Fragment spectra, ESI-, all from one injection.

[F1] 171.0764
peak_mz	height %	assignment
41.0039	14	C2HO-
59.0132	34	C2H3O2-
79.9554	98
84.0469	100	C4H6NO-
96.9580	43
Result: Ion formula C7H11N2O3-; adduct and structure open. This scan alone may not settle the call. (p = 0.91). Elutes at 1.1 min. Collision energy 30.

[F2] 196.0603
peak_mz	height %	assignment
40.0205	35	C2H2N-
44.9988	23	CHO2-
59.0145	17	C2H3O2-
65.9997	15	C3NO-
67.0206	48	C4H3O-
69.0358	36	C4H5O-
71.0143	62	C3H3O2-
79.0208	18	C5H3O-
83.0138	17	C4H3O2-
85.0303	29	C4H5O2-
97.0285	100	C5H5O2-
124.0378	23
139.0439	15
148.0364	38
Result: C9H10NO4-; most likely C9H11NO4 as [M-H]-. No structure assigned. (p = 0.88). Elutes at 1.1 min. Collision energy 30.

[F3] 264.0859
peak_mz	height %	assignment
41.9989	100	CNO-
43.0185	9	C2H3O-
52.0197	13	C3H2N-
109.0405	14
118.0660	22	C8H8N-
122.0392	25
138.0574	32	C7H8NO2-
143.0344	27	C6H7O4-
153.0374	28
Result: C13H14NO5-; most likely C13H15NO5 as [M-H]-. No structure assigned. This scan alone may not settle the call. (p = 0.71). Elutes at 1.1 min. Collision energy 30.
Chance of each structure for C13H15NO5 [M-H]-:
- 2-[(2-ethoxy-2-oxoacetyl)amino]-3-phenylpropanoic acid, CCOC(=O)C(=O)NC(Cc1ccccc1)C(=O)O 0.26
- something else 0.74

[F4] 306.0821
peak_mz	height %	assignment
43.0193	20	C2H3O-
45.0352	100	C2H5O-
89.0241	80	C3H5O3-
117.0194	33	C4H5O4-
143.0325	9
161.0461	9	C6H9O5-
Result: Ion formula probably C11H16NO9-. (p = 0.50). Elutes at 1.1 min. Collision energy 30.

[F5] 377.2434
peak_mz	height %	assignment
78.9587	8	O3P-
100.9309	1
126.0555	1
127.0591	1
134.9898	1
183.1026	1
188.0001	2
377.2437	100	C19H38O5P- precursor
Result: C19H38O5P-; most likely C19H39O5P as [M-H]-. No structure assigned. This scan alone may not settle the call. (p = 0.91). Elutes at 1.1 min. Collision energy 30.
Chance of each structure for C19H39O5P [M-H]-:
- CCCCCCCCCCCCCCCCOCC1COP(=O)(O)O1 0.11
- something else 0.89

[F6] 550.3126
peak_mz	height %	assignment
78.9601	1	O3P-
152.9954	3	C3H6O5P-
267.2629	1
378.2390	1	C18H37NO5P-
403.2596	3	C21H40O5P-
407.2559	1	C20H40O6P-
421.2697	12	C21H42O6P-
462.2907	1	C26H40NO6-
548.5243	1
550.3159	100	C26H49NO9P- precursor
Result: Ion formula probably C26H49NO9P-. (p = 0.51). Elutes at 1.1 min. Collision energy 30.

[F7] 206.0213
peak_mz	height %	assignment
43.0189	39	C2H3O-
45.0354	100	C2H5O-
63.0130	47
66.0360	29	C4H4N-
79.9566	32
80.9668	21
81.0325	21
98.0245	47	C4H4NO2-
123.0466	53	C7H7O2-
124.0027	27
Result: Ion formula probably C7H9ClNO4-. This ion alone may not settle the call. (p = 0.67). Elutes at 1.1 min. Collision energy 30.

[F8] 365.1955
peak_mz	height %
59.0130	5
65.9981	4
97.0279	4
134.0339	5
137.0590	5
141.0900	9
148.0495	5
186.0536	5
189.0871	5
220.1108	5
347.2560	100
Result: Ion formula probably C20H29O6-. This ion alone may not settle the call. Much of the strong signal is not assigned to this ion. The spectrum may be mixed. Elutes at 1.1 min. Collision energy 30.

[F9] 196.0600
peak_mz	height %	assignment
40.0203	35	C2H2N-
41.0057	9
43.0180	15	C2H3O-
44.9989	12	CHO2-
59.0114	10
67.0195	33	C4H3O-
69.0359	24	C4H5O-
71.0153	29	C3H3O2-
78.0381	8
83.0148	31	C4H3O2-
97.0310	100	C5H5O2-
113.0291	10
124.0401	21	C6H6NO2-
148.0401	31	C8H6NO2-
Result: C9H10NO4-; most likely C9H11NO4 as [M-H]-. No structure assigned. (p = 0.87). Elutes at 1.2 min. Collision energy 30.

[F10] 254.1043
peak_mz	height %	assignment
57.0348	5	C3H5O-
59.0142	19	C2H3O2-
65.9988	100	C3NO-
112.0382	13
129.0545	18	C6H9O3-
136.0385	6
141.0550	8	C7H9O3-
Result: C12H16NO5-; most likely C12H17NO5 as [M-H]-. No structure assigned. (p = 0.75). Elutes at 1.2 min. Collision energy 30.

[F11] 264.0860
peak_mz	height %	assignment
41.9993	89	CNO-
45.0337	14	C2H5O-
66.0349	13	C4H4N-
75.0091	48	C2H3O3-
108.0114	16
109.0405	16
116.0493	11	C8H6N-
118.0697	100
144.0465	6	C9H6NO-
147.0552	29
153.0261	33
160.0406	13	C9H6NO2-
Result: C13H14NO5-; most likely C13H15NO5 as [M-H]-. No structure assigned. Likely class: Carboxylic acids and derivatives. This scan alone may not settle the call. (p = 0.72). Elutes at 1.2 min. Collision energy 30.
Chance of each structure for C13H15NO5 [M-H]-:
- 2-[(2-ethoxy-2-oxoacetyl)amino]-3-phenylpropanoic acid, CCOC(=O)C(=O)NC(Cc1ccccc1)C(=O)O 0.26
- something else 0.74

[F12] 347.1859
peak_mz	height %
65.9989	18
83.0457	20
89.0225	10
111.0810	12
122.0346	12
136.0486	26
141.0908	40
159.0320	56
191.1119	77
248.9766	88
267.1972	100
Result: Ion formula probably C20H27O5-. Much of the strong signal is not assigned to this ion. Elutes at 1.2 min. Collision energy 30.

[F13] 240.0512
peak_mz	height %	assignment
40.0199	23	C2H2N-
67.0185	20	C4H3O-
69.0343	12	C4H5O-
71.0139	17	C3H3O2-
83.0132	7	C4H3O2-
85.0300	8	C4H5O2-
97.0288	91	C5H5O2-
111.0438	12	C6H7O2-
124.0399	100	C6H6NO2-
125.0250	7	C6H5O3-
139.0394	30	C7H7O3-
148.0399	88	C8H6NO2-
160.0958	13
196.0617	12	C9H10NO4-
Result: C10H10NO6-; most likely C10H11NO6 as [M-H]-. No structure assigned. (p = 0.82). Elutes at 1.2 min. Collision energy 30.

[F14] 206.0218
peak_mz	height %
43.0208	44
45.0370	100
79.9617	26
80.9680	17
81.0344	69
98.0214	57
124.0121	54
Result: Ion formula probably C7H9ClNO4-. This ion alone may not settle the call. Much of the strong signal is not assigned to this ion. Elutes at 1.2 min. Collision energy 30.

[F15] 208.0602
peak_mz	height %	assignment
59.0154	13	C2H3O2-
61.9912	4
65.9976	100	C3NO-
66.0361	22	C4H4N-
79.9558	10
94.0284	22	C5H4NO-
95.0123	9	C5H3O2-
136.0387	67	C7H6NO2-
141.0692	7
147.0362	7
148.0379	7
148.0459	14
164.0688	12
Result: C10H10NO4-; most likely C10H11NO4 as [M-H]-. No structure assigned. (p = 0.71). Elutes at 1.2 min. Collision energy 30.

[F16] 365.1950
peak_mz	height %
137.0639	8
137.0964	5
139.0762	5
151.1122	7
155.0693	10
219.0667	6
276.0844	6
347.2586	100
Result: Ion formula probably C20H29O6-. This ion alone may not settle the call. Much of the strong signal is not assigned to this ion. Elutes at 1.2 min. Collision energy 30.

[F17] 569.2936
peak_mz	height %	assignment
112.0377	6
141.0523	7
165.0745	4
175.1466	6
229.1939	21	C17H25-
253.0916	100	C9H17O8-
273.1849	75	C18H25O2-
Result: Ion formula probably C29H45O11-. (p = 0.66). Elutes at 1.2 min. Collision energy 30.

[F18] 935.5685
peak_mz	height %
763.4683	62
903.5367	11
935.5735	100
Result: Ion formula C48H89O13P2-; adduct and structure open. This scan alone may not settle the call. (p = 0.91). Elutes at 1.2 min. Collision energy 30.

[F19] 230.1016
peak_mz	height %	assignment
43.0191	18	C2H3O-
45.0357	31	C2H5O-
52.0187	16	C3H2N-
59.0169	7
66.0366	8	C4H4N-
71.0135	9	C3H3O2-
82.0315	28	C4H4NO-
82.0678	100	C5H8N-
97.0285	14	C5H5O2-
113.0247	5	C5H5O3-
140.0340	11	C6H6NO3-
Result: C10H16NO5-; most likely C10H17NO5 as [M-H]-. No structure assigned. This scan alone may not settle the call. (p = 0.90). Elutes at 1.2 min. Collision energy 30.
Chance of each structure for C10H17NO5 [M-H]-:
- CCOC(=O)C(=O)NC(CC(C)C)C(=O)O (in silico) 0.17
- something else 0.83

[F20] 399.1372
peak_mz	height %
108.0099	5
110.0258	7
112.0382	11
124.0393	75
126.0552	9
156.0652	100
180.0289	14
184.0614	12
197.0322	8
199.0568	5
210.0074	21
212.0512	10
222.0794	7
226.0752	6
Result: Probably not a sample metabolite as such: magnesium adduct ion, MgC16H25NO9-. (p = 0.58). Elutes at 1.2 min. Collision energy 30.

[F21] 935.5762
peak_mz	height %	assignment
259.0782	1
301.2071	1
578.2564	1
659.3511	1
903.5148	2
903.5534	9	C47H85O12P2-
932.5822	1
935.5767	100	C48H89O13P2- precursor
Result: Ion formula C48H89O13P2-; adduct and structure open. This scan alone may not settle the call. (p = 0.91). Elutes at 1.2 min. Collision energy 30.
Chance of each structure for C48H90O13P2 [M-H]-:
- CCCCCC=CCC=CCC=CCCCCC(=O)OCC(COP(=O)(O)OCC(O)COP(=O)(O)O)OC(=O)CCCCCCCCCCCCCCCCCCCCCCC 0.18
- CCCCCC=CCC=CCC=CCCCCC(=O)OC(COC(=O)CCCCCCCCCCCCCCCCCCCCCCC)COP(=O)(O)OCC(O)COP(=O)(O)O 0.05
- CCCCCC=CCC=CCC=CCCCCCCCCC(=O)OCC(COP(=O)(O)OCC(O)COP(=O)(O)O)OC(=O)CCCCCCCCCCCCCCCCCCC 0.03
- something else 0.74

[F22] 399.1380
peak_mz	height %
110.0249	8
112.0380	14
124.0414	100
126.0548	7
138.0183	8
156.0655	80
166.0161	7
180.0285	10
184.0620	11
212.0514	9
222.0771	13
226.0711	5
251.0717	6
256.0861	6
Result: Probably not a sample metabolite as such: magnesium adduct ion, MgC16H25NO9-. (p = 0.58). Elutes at 1.2 min. Collision energy 30.

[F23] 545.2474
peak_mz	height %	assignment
133.0156	20	C4H5O5-
196.0653	41
226.0681	13
249.1844	74	C16H25O2-
253.0885	28	C16H13O3-
421.2545	36	C25H38ClO3-
476.3346	51
518.3259	100
Result: Ion formula probably C27H42ClO9-. This ion alone may not settle the call. (p = 0.62). Elutes at 1.2 min. Collision energy 30.

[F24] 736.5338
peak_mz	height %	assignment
89.0219	2
119.0347	3	C4H7O4-
143.0394	3
179.0589	9
303.2230	2
303.2305	4	C20H31O2-
556.4636	8
556.4854	3	C40H62N-
662.4734	4
736.5352	100	C42H74NO9- precursor
Result: Tentatively the lipid HexCer 36:4;O3 (C42H75NO9, [M-H]-). (p = 0.56). Elutes at 1.2 min. Collision energy 30.

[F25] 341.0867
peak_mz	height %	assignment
43.0195	6	C2H3O-
61.9884	16
65.9990	7	C3NO-
108.0099	7
109.0415	10	C5H5N2O-
117.0180	7	C4H5O4-
125.0370	16	C5H5N2O2-
139.9836	19	C2H6NO2S2-
146.0822	15	C6H12NO3-
149.0270	7	C5H9O3S-
153.0293	22	C6H5N2O3-
154.0504	20	C7H8NO3-
198.0382	8
341.0843	100	C11H21N2O6S2- precursor
Result: Ion formula C11H21N2O6S2-; adduct and structure open. Likely class: Carboxylic acids and derivatives. This scan alone may not settle the call. (p = 0.95). Elutes at 1.3 min. Collision energy 30.

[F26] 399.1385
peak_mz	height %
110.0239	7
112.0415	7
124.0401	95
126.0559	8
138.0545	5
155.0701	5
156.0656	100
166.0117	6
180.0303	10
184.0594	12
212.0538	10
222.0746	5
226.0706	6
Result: Probably not a sample metabolite as such: magnesium adduct ion, MgC16H25NO9-. (p = 0.58). Elutes at 1.3 min. Collision energy 30.

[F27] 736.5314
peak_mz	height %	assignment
59.0136	2	C2H3O2-
71.0180	2
89.0237	8	C3H5O3-
119.0374	2
143.0328	1
179.0581	9
303.2358	5	C20H31O2-
556.4587	5
556.4776	9	C36H62NO3-
556.5037	4
574.4781	3
736.5389	100	C42H74NO9- precursor
Result: Tentatively the lipid HexCer 36:4;O3 (C42H75NO9, [M-H]-). (p = 0.55). Elutes at 1.3 min. Collision energy 30.

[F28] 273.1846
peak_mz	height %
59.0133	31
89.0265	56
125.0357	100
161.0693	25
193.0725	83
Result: Ion formula probably C18H25O2-. This ion alone may not settle the call. Much of the strong signal is not assigned to this ion. The spectrum may be mixed. Elutes at 1.3 min. Collision energy 30.

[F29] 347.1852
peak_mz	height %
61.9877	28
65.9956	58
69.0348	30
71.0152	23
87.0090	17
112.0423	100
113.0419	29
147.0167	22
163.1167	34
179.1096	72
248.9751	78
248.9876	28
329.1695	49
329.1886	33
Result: Ion formula probably C20H27O5-. This scan alone may not settle the call. Much of the strong signal is not assigned to this ion. Elutes at 1.3 min. Collision energy 30.

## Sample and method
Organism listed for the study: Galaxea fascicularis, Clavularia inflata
Mass spectrometer: ABI Sciex 6600 TripleTOF
Study design: Two symbiotic corals, the stony coral Galaxea fascicularis and the soft coral Clavularia inflata, were exposed to acute heat stress (33 °C for 72 h) or kept at 27 °C. Whole holobiont metabolomes were compared to identify lineage-specific thermal responses.
Preparation in this study: Frozen holobiont ground, extracted with methanol/acetonitrile/water (2:2:1), dried, reconstituted in acetonitrile/water; HILIC (BEH Amide) LC-MS/MS on TripleTOF 6600, IDA, positive and negative modes.
Treatment: heat stress (33 °C)
Material: whole coral holobiont
Time: 72 h
Method: HILIC, negative mode
Title: Lineage-Specific Thermal Tolerance Mechanisms in Stony and Soft Corals: Insights from Photophysiology and Metabolomics
